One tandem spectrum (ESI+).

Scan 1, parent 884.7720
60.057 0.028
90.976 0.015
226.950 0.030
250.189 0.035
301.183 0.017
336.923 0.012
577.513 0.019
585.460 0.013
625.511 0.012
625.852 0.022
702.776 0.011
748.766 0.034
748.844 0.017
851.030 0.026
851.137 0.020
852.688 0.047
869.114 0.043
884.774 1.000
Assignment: Best ion formula, uncertain: C56H102NO6+.

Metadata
Organism: Homo sapiens
MS platform: 6545 Q-TOF LC/MS
Study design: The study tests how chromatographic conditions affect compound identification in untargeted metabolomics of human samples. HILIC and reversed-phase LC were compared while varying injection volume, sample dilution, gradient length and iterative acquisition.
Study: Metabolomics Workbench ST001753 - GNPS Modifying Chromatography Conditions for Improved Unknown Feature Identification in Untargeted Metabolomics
Keywords: GNPS
